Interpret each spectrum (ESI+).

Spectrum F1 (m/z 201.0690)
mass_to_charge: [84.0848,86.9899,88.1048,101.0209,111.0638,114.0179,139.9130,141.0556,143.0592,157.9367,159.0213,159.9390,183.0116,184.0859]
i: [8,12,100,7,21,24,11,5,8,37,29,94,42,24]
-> Precursor loses C3H6 to 159.0213. RT 8.4 min.

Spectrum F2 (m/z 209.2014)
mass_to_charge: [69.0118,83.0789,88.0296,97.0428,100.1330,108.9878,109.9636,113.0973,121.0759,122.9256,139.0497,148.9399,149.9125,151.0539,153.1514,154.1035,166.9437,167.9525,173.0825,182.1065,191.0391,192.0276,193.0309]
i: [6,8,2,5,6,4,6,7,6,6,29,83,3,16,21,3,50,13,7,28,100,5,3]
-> No annotation. RT 5.9 min.

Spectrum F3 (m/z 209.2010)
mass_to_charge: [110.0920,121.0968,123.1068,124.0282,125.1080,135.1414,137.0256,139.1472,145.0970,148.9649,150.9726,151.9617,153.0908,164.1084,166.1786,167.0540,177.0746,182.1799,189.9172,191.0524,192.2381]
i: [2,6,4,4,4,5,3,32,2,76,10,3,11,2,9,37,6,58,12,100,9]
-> Reads as siloxane background ion. This scan alone may not settle the call. (p = 0.93). RT 28.5 min.

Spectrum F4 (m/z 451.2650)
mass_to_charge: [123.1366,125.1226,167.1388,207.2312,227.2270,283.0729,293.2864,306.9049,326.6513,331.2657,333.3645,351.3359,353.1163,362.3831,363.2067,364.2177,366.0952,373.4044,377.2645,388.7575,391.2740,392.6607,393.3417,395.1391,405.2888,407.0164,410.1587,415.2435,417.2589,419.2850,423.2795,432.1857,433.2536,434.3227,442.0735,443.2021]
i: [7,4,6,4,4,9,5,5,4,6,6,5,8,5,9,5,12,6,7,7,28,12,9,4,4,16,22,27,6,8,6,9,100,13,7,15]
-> Precursor loses H2O to 433.2536, 2 H2O to 415.2435. Ranked ion formulas (unconfirmed): C24H39N2O4S+, score 0.11. RT 9.2 min.

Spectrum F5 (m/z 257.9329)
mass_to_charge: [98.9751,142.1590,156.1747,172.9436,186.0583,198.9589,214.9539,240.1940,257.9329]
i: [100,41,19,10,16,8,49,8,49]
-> No annotation. RT 2.5 min.

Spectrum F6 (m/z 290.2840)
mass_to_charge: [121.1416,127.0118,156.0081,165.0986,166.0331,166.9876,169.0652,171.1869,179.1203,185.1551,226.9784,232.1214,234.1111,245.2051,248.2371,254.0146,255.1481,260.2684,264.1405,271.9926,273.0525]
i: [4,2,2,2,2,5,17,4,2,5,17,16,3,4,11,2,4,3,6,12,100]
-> Tentative composition C20H36N+. Much of the strong signal is not assigned to this ion. RT 5.0 min.

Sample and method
Acquired on: LTQ Velos ETD
Sample: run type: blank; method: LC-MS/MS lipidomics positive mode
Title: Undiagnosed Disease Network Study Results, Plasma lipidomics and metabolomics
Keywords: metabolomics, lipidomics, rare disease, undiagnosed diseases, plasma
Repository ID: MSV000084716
